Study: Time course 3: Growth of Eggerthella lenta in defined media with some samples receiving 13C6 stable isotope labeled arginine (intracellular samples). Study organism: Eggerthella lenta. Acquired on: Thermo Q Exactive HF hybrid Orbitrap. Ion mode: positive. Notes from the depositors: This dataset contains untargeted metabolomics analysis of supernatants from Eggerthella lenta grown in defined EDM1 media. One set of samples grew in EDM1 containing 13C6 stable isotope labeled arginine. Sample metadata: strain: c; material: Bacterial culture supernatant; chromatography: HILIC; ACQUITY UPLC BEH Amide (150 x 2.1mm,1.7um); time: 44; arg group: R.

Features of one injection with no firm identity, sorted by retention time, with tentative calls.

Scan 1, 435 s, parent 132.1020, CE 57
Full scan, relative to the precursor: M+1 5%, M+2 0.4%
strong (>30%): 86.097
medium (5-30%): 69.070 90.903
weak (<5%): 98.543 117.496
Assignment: Likely formula C6H13NO2 ([M+H]+, ion C6H14NO2+). Likely class: Carboxylic acids and derivatives. Estimated probability 0.83.
Structure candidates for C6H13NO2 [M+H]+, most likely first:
Leucine, CC(C)CC(N)C(=O)O, p=0.29
Isoleucine, CCC(C)C(N)C(=O)O, p=0.06
something else, p=0.65
Assigned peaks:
69.070 = C5H9+ (CH5NO2 lost)
86.097 = C5H12N+ (CH2O2 lost)

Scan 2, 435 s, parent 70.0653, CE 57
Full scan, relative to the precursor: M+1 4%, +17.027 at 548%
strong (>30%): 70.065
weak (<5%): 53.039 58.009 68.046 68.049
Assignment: Tentative composition C4H8N+.

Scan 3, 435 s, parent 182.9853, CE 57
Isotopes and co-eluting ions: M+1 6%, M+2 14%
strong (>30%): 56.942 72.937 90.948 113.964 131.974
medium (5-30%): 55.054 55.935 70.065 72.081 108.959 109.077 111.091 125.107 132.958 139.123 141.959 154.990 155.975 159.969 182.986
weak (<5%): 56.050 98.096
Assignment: Reads as inorganic or metal-containing ion. Estimated probability 0.80.

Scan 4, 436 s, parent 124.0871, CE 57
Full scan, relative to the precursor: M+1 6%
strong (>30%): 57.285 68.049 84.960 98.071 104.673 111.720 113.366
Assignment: Composition C6H10N3+; not identified further. Much of the strong signal is not assigned to this ion.

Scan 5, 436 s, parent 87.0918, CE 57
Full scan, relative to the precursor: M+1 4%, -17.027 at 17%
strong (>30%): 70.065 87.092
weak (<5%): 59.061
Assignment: Composition C4H11N2+; not identified further. This scan alone may not settle the call. Estimated probability 0.97.
Structure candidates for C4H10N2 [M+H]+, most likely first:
3-iminobutan-2-amine, CC(=N)C(C)N, p=0.08
2-methylcyclopropane-1,1-diamine, CC1CC1(N)N, p=0.05
something else, p=0.87
Assigned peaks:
59.061 = C2H7N2+ (C2H4 lost)
70.065 = C4H8N+ (NH3 lost)
87.092 = C4H11N2+ precursor

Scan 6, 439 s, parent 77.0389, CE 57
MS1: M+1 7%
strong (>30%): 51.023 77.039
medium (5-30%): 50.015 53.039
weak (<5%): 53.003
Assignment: Tentative composition C6H5+. May be an in-source fragment. Estimated probability 0.67.
Assigned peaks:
50.015 = C4H2+•
51.023 = C4H3+ (C2H2 lost)
77.039 = C6H5+ precursor

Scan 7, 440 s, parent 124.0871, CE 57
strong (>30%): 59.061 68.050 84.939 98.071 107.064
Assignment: Likely formula C6H9N3 ([M+H]+, ion C6H10N3+). Estimated probability 0.77.
Structure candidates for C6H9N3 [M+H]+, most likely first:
benzene-1,3,5-triamine, Nc1cc(N)cc(N)c1, p=0.26
7-methyl-6H-1,4-diazepin-2-amine, CC1=NC(N)=CN=CC1, p=0.05
benzene-1,2,4-triamine, Nc1ccc(N)c(N)c1, p=0.04
something else, p=0.65
Assigned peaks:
59.061 = C2H7N2+ (C4H3N lost)
68.050 = C4H6N+ (C2H4N2 lost)
98.071 = C4H8N3+ (C2H2 lost)

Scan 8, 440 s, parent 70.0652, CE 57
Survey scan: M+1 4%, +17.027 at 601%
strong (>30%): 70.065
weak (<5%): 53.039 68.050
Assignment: Composition C4H8N+; not identified further.

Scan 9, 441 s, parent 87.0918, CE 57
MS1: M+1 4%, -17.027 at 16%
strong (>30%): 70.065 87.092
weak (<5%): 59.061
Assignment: Likely formula C4H10N2 ([M+H]+, ion C4H11N2+). Estimated probability 0.78.
Structure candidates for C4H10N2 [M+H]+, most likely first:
3-iminobutan-2-amine, CC(=N)C(C)N, p=0.11
2-methylcyclopropane-1,1-diamine, CC1CC1(N)N, p=0.05
something else, p=0.84
Assigned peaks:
59.061 = C2H7N2+ (C2H4 lost)
70.065 = C4H8N+ (NH3 lost)
87.092 = C4H11N2+ precursor

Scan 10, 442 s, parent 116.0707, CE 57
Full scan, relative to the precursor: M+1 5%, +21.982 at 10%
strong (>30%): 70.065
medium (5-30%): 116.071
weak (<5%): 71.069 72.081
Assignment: Likely formula C5H9NO2 ([M+H]+, ion C5H10NO2+). Estimated probability 0.72.
Structure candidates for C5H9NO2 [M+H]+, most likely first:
Proline, O=C(O)C1CCCN1, p=0.32
something else, p=0.68
Assigned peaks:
70.065 = C4H8N+ (CH2O2 lost)
116.071 = C5H10NO2+ precursor

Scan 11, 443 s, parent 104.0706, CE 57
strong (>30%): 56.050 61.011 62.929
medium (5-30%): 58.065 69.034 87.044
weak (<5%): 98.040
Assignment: Likely formula C4H9NO2 ([M+H]+, ion C4H10NO2+). Much of the strong signal is not assigned to this ion. The spectrum may be mixed.

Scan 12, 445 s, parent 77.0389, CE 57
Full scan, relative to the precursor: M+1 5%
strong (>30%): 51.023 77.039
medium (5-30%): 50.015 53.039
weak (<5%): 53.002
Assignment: Composition C6H5+; not identified further. May be an in-source fragment. Estimated probability 0.91.
Assigned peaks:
50.015 = C4H2+•
51.023 = C4H3+ (C2H2 lost)
77.039 = C6H5+ precursor

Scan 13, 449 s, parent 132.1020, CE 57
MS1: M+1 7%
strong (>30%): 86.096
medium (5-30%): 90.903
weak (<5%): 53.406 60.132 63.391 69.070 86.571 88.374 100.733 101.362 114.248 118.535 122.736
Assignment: Likely formula C6H13NO2 ([M+H]+, ion C6H14NO2+). Estimated probability 0.77.
Structure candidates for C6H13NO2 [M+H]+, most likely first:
Leucine, CC(C)CC(N)C(=O)O, p=0.32
Isoleucine, CCC(C)C(N)C(=O)O, p=0.07
something else, p=0.61
Assigned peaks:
69.070 = C5H9+ (CH5NO2 lost)
86.096 = C5H12N+ (CH2O2 lost)

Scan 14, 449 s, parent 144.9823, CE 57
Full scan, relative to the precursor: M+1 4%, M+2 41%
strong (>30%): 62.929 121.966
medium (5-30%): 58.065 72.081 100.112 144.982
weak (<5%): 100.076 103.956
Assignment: Reads as inorganic or metal-containing ion. Estimated probability 0.80.

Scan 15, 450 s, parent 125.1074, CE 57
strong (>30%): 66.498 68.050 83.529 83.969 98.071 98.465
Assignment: Composition C7H13N2+; not identified further. Much of the strong signal is not assigned to this ion. The spectrum may be mixed.

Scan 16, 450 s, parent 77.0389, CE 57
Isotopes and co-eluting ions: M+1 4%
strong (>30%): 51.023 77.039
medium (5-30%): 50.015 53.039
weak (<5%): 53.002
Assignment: Composition C6H5+; not identified further. May be an in-source fragment. Estimated probability 0.91.
Assigned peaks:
50.015 = C4H2+•
51.023 = C4H3+ (C2H2 lost)
77.039 = C6H5+ precursor
